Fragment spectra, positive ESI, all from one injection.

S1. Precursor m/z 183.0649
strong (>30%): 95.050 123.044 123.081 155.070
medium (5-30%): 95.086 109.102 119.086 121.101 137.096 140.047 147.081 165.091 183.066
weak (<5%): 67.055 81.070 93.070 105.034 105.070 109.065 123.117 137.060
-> Tentatively Syringaldehyde, COc1cc(C=O)cc(OC)c1O or a related isomer (C9H10O4, [M+H]+). Class: Phenols. Observed at 654 s.
Possible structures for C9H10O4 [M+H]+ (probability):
- Syringaldehyde, COc1cc(C=O)cc(OC)c1O 0.12
- not listed 0.88
Annotated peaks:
- 183.066: precursor
- 155.070: C8H11O3+ (loss of CO)
- 140.047: C7H8O3+•
- 123.044: C7H7O2+ (loss of C2H4O2)
- 109.065: C7H9O+ (loss of C2H2O3)
- 105.034: C7H5O+ (loss of C2H6O3)
- 95.086: C7H11+ (loss of C2O4)
- 95.050: C6H7O+ (loss of C3H4O3)
- 93.070: C7H9+ (loss of C2H2O4)
- 81.070: C6H9+

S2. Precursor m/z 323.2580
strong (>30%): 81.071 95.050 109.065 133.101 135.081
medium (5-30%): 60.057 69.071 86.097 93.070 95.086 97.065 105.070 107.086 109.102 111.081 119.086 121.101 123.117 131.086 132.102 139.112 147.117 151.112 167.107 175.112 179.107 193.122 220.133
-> By mass alone: 147.117 C11H15+, 133.101 C10H13+, 123.117 C9H15+, 121.101 C9H13+, 119.086 C9H11+, 111.081 C7H11O+, 109.102 C8H13+, 107.086 C8H11+, 105.070 C8H9+, 97.065 C6H9O+, 95.086 C7H11+, 95.050 C6H7O+, 93.070 C7H9+, 86.097 C5H12N+, 81.071 C6H9+, 69.071 C5H9+. Commonly read as 86.097 (leucine or isoleucine immonium), though other structures fit. Observed at 671 s.

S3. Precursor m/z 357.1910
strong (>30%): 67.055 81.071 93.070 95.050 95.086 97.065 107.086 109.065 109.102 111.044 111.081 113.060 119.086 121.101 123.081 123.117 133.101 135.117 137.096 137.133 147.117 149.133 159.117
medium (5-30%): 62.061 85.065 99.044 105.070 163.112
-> Ion formula probably C18H29O7+. This ion alone may not settle the call. Observed at 716 s.
Annotated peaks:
- 163.112: C11H15O+
- 159.117: C12H15+
- 149.133: C11H17+
- 147.117: C11H15+
- 137.133: C10H17+
- 137.096: C9H13O+
- 135.117: C10H15+
- 133.101: C10H13+
- 123.117: C9H15+
- 123.081: C8H11O+
- 121.101: C9H13+
- 119.086: C9H11+
- 113.060: C6H9O2+
- 111.081: C7H11O+
- 111.044: C6H7O2+
- 109.102: C8H13+
- 109.065: C7H9O+
- 107.086: C8H11+
- 105.070: C8H9+
- 99.044: C5H7O2+
- 97.065: C6H9O+
- 95.086: C7H11+
- 95.050: C6H7O+
- 93.070: C7H9+
- 85.065: C5H9O+
- 81.071: C6H9+
- 67.055: C5H7+

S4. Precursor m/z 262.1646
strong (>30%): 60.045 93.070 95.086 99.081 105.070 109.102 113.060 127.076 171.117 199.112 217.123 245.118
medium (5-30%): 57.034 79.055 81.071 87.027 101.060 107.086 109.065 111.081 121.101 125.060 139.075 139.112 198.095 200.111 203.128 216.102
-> Ion formula probably C12H24NO5+. A better scan would help confirm this. Observed at 723 s.
Annotated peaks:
- 203.128: C10H19O4+ (loss of C2H5NO)
- 139.112: C9H15O+
- 139.075: C8H11O2+
- 127.076: C7H11O2+
- 125.060: C7H9O2+
- 121.101: C9H13+
- 113.060: C6H9O2+
- 111.081: C7H11O+
- 109.102: C8H13+
- 109.065: C7H9O+
- 107.086: C8H11+
- 105.070: C8H9+
- 101.060: C5H9O2+
- 99.081: C6H11O+
- 95.086: C7H11+
- 93.070: C7H9+
- 81.071: C6H9+
- 79.055: C6H7+
- 57.034: C3H5O+

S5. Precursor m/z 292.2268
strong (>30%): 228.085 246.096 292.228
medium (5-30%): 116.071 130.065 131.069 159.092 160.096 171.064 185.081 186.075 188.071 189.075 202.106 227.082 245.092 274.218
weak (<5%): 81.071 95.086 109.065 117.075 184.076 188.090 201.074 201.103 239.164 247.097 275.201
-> Composition C18H30NO2+; not identified further. Much of the strong signal is not assigned to this ion. Observed at 654 s.

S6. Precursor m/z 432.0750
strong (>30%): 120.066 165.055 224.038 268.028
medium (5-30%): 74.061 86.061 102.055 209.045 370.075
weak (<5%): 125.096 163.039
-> Formula candidates: C20H18NO8S+ 0.76. If C20H18NO8S+: peaks explained: 370.075 C19H16NO5S+, 268.028 C11H10NO5S+, 224.038 C10H10NO3S+, 209.045 C10H9O5+, 165.055 C9H9O3+. Observed at 682 s.

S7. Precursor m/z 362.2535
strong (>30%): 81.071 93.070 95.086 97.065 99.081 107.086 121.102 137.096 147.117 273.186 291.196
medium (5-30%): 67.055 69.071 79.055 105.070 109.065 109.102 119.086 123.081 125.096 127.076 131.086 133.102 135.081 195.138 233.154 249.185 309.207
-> Tentatively delta14-9-PhytoF, CCC(O)C=CC(O)C1CC(O)C(CCCCCCCC(=O)O)O1 or a related isomer (C18H32O6, [M+NH4]+). Observed at 675 s.
Possible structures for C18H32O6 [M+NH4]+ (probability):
- delta10-13-PhytoF, CCC1OC(C(O)C=CC(O)CCCCCCCC(=O)O)CC1O 0.06
- delta14-10-PhytoF, CCC(O)C=CC1OC(C(O)CCCCCCCC(=O)O)CC1O 0.06
- delta14-9-PhytoF, CCC(O)C=CC(O)C1CC(O)C(CCCCCCCC(=O)O)O1 0.05
- FA 18:2+4O, CCC(O)C1CC(O)C(C=CC(O)CCCCCCCC(=O)O)O1 0.04
- not listed 0.79
Annotated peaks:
- 309.207: C18H29O4+ (loss of 2 H2O + NH3)
- 291.196: C18H27O3+ (loss of H9NO3)
- 273.186: C18H25O2+ (loss of H11NO4)
- 249.185: C16H25O2+
- 233.154: C15H21O2+
- 195.138: C12H19O2+
- 147.117: C11H15+
- 137.096: C9H13O+
- 135.081: C9H11O+
- 133.102: C10H13+
- 131.086: C10H11+
- 127.076: C7H11O2+
- 125.096: C8H13O+
- 123.081: C8H11O+
- 121.102: C9H13+
- 119.086: C9H11+
- 109.102: C8H13+
- 109.065: C7H9O+
- 107.086: C8H11+
- 105.070: C8H9+
- 99.081: C6H11O+
- 97.065: C6H9O+
- 95.086: C7H11+
- 93.070: C7H9+
- 81.071: C6H9+
- 79.055: C6H7+
- 69.071: C5H9+
- 67.055: C5H7+

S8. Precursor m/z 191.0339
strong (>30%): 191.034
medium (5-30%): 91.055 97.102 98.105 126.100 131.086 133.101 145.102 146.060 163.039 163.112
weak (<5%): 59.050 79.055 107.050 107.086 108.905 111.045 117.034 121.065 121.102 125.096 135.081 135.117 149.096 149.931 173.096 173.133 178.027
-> Ion formula probably C10H7O4+. A better scan would help confirm this. Observed at 680 s.

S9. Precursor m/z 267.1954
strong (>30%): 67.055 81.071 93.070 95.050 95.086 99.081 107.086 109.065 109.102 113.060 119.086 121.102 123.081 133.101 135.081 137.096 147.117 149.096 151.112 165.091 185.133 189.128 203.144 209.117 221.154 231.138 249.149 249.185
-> Ion C16H27O3+, likely [M+H]+ of C16H26O3; structure open. Observed at 718 s.
Annotated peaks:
- 249.185: C16H25O2+ (loss of H2O)
- 221.154: C14H21O2+ (loss of C2H6O)
- 209.117: C12H17O3+ (loss of C4H10)
- 203.144: C14H19O+ (loss of C2H8O2)
- 189.128: C13H17O+ (loss of C3H10O2)
- 185.133: C14H17+ (loss of C2H10O3)
- 165.091: C10H13O2+
- 151.112: C10H15O+
- 149.096: C10H13O+
- 147.117: C11H15+
- 137.096: C9H13O+
- 135.081: C9H11O+
- 133.101: C10H13+
- 123.081: C8H11O+
- 121.102: C9H13+
- 119.086: C9H11+
- 113.060: C6H9O2+
- 109.102: C8H13+
- 109.065: C7H9O+
- 107.086: C8H11+
- 99.081: C6H11O+
- 95.086: C7H11+
- 95.050: C6H7O+
- 93.070: C7H9+
- 81.071: C6H9+
- 67.055: C5H7+

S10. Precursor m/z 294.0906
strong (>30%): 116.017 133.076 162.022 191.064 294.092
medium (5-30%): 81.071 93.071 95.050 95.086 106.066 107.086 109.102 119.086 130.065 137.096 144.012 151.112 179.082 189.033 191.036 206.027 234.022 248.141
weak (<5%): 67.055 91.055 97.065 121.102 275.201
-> Formula candidates: C13H16N3O3S+ 0.79. Top candidate: [M+H]+ of C13H15N3O3S. If C13H16N3O3S+: peaks explained: 234.022 C11H8NO3S+, 206.027 C10H8NO2S+, 191.064 C10H11N2S+, 189.033 C6H9N2O3S+, 179.082 C9H11N2O2+, 162.022 C5H8NO3S+, 151.112 C10H15O+, 144.012 C5H6NO2S+, 137.096 C9H13O+, 133.076 C8H9N2+, 130.065 C9H8N+, 121.102 C9H13+, 119.086 C9H11+, 116.017 C4H6NOS+, 109.102 C8H13+, 107.086 C8H11+, 106.066 C7H8N+, 97.065 C6H9O+, 95.086 C7H11+, 95.050 C6H7O+, 93.071 C7H9+, 91.055 C7H7+, 81.071 C6H9+, 67.055 C5H7+. Observed at 702 s.

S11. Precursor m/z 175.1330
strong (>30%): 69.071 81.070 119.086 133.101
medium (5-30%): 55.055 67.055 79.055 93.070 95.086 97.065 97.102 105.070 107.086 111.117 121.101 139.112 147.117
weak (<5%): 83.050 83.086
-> Ion C9H19O3+, likely [M+H]+ of C9H18O3; structure open. Observed at 683 s.
Possible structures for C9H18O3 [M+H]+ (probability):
- 9-Hydroxynonanoic acid, O=C(O)CCCCCCCCO 0.11
- Nonanoic acid, 3-hydroxy-, (S)-, CCCCCCC(O)CC(=O)O 0.04
- not listed 0.85
Annotated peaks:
- 139.112: C9H15O+ (loss of 2 H2O)
- 121.101: C9H13+ (loss of 3 H2O)
- 111.117: C8H15+ (loss of CH2O2 + H2O)
- 107.086: C8H11+ (loss of CH8O3)
- 105.070: C8H9+ (loss of CH10O3)
- 97.102: C7H13+ (loss of C2H6O3)
- 97.065: C6H9O+ (loss of C3H10O2)
- 95.086: C7H11+ (loss of C2H8O3)
- 93.070: C7H9+ (loss of C2H10O3)
- 83.086: C6H11+ (loss of C3H8O3)
- 83.050: C5H7O+ (loss of C4H12O2)
- 81.070: C6H9+ (loss of C3H10O3)
- 79.055: C6H7+ (loss of C3H12O3)
- 69.071: C5H9+
- 67.055: C5H7+
- 55.055: C4H7+

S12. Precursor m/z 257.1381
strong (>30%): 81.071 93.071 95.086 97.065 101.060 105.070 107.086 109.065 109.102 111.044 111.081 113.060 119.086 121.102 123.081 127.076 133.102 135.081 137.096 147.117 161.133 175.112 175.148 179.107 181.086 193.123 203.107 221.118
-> Ion C13H21O5+, likely [M+H]+ of C13H20O5; structure open. Observed at 692 s.
Annotated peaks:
- 221.118: C13H17O3+ (loss of 2 H2O)
- 203.107: C13H15O2+ (loss of 3 H2O)
- 193.123: C12H17O2+ (loss of CH2O2 + H2O)
- 181.086: C10H13O3+ (loss of C3H8O2)
- 179.107: C11H15O2+ (loss of C2H6O3)
- 175.112: C12H15O+ (loss of CH6O4)
- 161.133: C12H17+ (loss of CH4O5)
- 147.117: C11H15+
- 137.096: C9H13O+
- 135.081: C9H11O+
- 133.102: C10H13+
- 127.076: C7H11O2+
- 123.081: C8H11O+
- 121.102: C9H13+
- 119.086: C9H11+
- 113.060: C6H9O2+
- 111.081: C7H11O+
- 111.044: C6H7O2+
- 109.102: C8H13+
- 109.065: C7H9O+
- 107.086: C8H11+
- 105.070: C8H9+
- 101.060: C5H9O2+
- 97.065: C6H9O+
- 95.086: C7H11+
- 93.071: C7H9+
- 81.071: C6H9+

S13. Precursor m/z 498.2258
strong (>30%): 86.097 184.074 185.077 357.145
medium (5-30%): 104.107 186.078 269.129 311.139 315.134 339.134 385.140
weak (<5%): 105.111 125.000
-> By mass alone: 104.107 C5H14NO+, 86.097 C5H12N+. Commonly read as 104.107 (choline), though other structures fit. Observed at 676 s.

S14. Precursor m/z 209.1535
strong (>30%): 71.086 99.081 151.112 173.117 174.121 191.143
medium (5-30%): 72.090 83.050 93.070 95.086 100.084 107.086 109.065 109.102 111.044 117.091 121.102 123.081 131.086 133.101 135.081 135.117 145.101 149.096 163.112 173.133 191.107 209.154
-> Ion C13H21O2+, likely [M+H]+ of C13H20O2; structure open. Observed at 702 s.
Possible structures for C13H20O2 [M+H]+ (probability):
- CC(=O)C=CC12OC1(C)CCCC2(C)C 0.08
- 3,3,5-trimethyl-4-[(E)-3-oxobut-1-enyl]cyclohexan-1-one, CC(=O)C=CC1C(C)CC(=O)CC1(C)C 0.06
- not listed 0.86
Annotated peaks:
- 209.154: precursor
- 191.143: C13H19O+ (loss of H2O)
- 173.133: C13H17+ (loss of 2 H2O)
- 163.112: C11H15O+ (loss of C2H6O)
- 151.112: C10H15O+ (loss of C3H6O)
- 149.096: C10H13O+ (loss of C3H8O)
- 145.101: C11H13+ (loss of C2H8O2)
- 135.117: C10H15+ (loss of C3H6O2)
- 135.081: C9H11O+ (loss of C4H10O)
- 133.101: C10H13+ (loss of C3H8O2)
- 131.086: C10H11+ (loss of C3H10O2)
- 123.081: C8H11O+ (loss of C5H10O)
- 121.102: C9H13+ (loss of C4H8O2)
- 117.091: C6H13O2+ (loss of C7H8)
- 111.044: C6H7O2+ (loss of C7H14)
- 109.102: C8H13+
- 109.065: C7H9O+
- 107.086: C8H11+
- 99.081: C6H11O+
- 95.086: C7H11+
- 93.070: C7H9+
- 83.050: C5H7O+
- 71.086: C5H11+

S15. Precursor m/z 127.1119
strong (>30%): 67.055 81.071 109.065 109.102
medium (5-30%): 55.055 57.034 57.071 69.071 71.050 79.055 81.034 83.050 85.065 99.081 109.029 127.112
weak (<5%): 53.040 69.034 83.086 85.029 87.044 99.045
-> Ion C8H15O+, likely [M+H]+ of C8H14O; structure open. Observed at 727 s.
Annotated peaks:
- 127.112: precursor
- 109.102: C8H13+ (loss of H2O)
- 99.081: C6H11O+ (loss of C2H4)
- 85.065: C5H9O+ (loss of C3H6)
- 83.050: C5H7O+ (loss of C3H8)
- 81.071: C6H9+ (loss of C2H6O)
- 79.055: C6H7+ (loss of C2H8O)
- 71.050: C4H7O+ (loss of C4H8)
- 69.071: C5H9+ (loss of C3H6O)
- 69.034: C4H5O+ (loss of C4H10)
- 67.055: C5H7+ (loss of C3H8O)
- 57.071: C4H9+ (loss of C4H6O)
- 57.034: C3H5O+ (loss of C5H10)
- 55.055: C4H7+ (loss of C4H8O)
- 53.040: C4H5+ (loss of C4H10O)

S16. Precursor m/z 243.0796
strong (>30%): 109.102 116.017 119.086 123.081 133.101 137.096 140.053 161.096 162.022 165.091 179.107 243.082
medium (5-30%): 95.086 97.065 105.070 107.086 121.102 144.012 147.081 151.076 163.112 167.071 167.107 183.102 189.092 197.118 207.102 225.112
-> By mass alone: 133.101 C10H13+, 121.102 C9H13+, 119.086 C9H11+, 109.102 C8H13+, 107.086 C8H11+, 105.070 C8H9+, 97.065 C6H9O+, 95.086 C7H11+. Observed at 695 s.

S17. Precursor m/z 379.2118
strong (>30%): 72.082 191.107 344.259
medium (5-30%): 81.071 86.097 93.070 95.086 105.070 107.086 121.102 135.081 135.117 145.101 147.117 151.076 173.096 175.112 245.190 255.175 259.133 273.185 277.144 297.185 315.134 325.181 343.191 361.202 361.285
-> Mass differences fit H2O to 361.202, 2 H2O to 343.191, 3 H2O to 325.181. By mass alone: 147.117 C11H15+, 145.101 C11H13+, 135.117 C10H15+, 121.102 C9H13+, 107.086 C8H11+, 105.070 C8H9+, 95.086 C7H11+, 93.070 C7H9+, 86.097 C5H12N+, 81.071 C6H9+, 72.082 C4H10N+. Observed at 678 s.

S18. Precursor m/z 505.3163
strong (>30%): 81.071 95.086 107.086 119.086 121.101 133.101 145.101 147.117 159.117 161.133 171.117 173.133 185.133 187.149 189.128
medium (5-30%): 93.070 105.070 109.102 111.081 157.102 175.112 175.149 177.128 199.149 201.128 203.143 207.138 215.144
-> Ion C29H45O7+, likely [M+H]+ of C29H44O7; structure open. A better scan would help confirm this. Observed at 722 s.
Annotated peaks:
- 215.144: C15H19O+
- 207.138: C13H19O2+
- 203.143: C14H19O+
- 201.128: C14H17O+
- 199.149: C15H19+
- 189.128: C13H17O+
- 187.149: C14H19+
- 185.133: C14H17+
- 177.128: C12H17O+
- 175.149: C13H19+
- 175.112: C12H15O+
- 173.133: C13H17+
- 171.117: C13H15+
- 161.133: C12H17+
- 159.117: C12H15+
- 157.102: C12H13+
- 147.117: C11H15+
- 145.101: C11H13+
- 133.101: C10H13+
- 121.101: C9H13+
- 119.086: C9H11+
- 111.081: C7H11O+
- 109.102: C8H13+
- 107.086: C8H11+
- 105.070: C8H9+
- 95.086: C7H11+
- 93.070: C7H9+
- 81.071: C6H9+

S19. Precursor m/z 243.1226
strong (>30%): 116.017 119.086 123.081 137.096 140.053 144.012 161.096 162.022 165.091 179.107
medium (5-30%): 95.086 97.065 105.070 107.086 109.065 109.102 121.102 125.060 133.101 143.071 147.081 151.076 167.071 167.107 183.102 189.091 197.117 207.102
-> Ion formula probably C12H19O5+. Observed at 693 s.
Annotated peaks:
- 207.102: C12H15O3+ (loss of 2 H2O)
- 197.117: C11H17O3+ (loss of CH2O2)
- 189.091: C12H13O2+ (loss of 3 H2O)
- 183.102: C10H15O3+ (loss of C2H4O2)
- 179.107: C11H15O2+ (loss of CH2O2 + H2O)
- 167.107: C10H15O2+ (loss of C2H4O3)
- 167.071: C9H11O3+ (loss of C3H8O2)
- 165.091: C10H13O2+ (loss of C2H6O3)
- 161.096: C11H13O+ (loss of CH6O4)
- 151.076: C9H11O2+ (loss of C3H8O3)
- 147.081: C10H11O+ (loss of C2H8O4)
- 143.071: C7H11O3+
- 137.096: C9H13O+
- 133.101: C10H13+
- 125.060: C7H9O2+
- 123.081: C8H11O+
- 121.102: C9H13+
- 119.086: C9H11+
- 109.102: C8H13+
- 109.065: C7H9O+
- 107.086: C8H11+
- 105.070: C8H9+
- 97.065: C6H9O+
- 95.086: C7H11+

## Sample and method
Species: Mus musculus
Instrument: Q-Exactive
Study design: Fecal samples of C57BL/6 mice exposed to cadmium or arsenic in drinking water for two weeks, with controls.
Run details: time: 2 weeks exposure; strain: C57BL/6; medium: drinking water; method: nanoLC Q-Exactive positive DDA; material: feces
Dataset: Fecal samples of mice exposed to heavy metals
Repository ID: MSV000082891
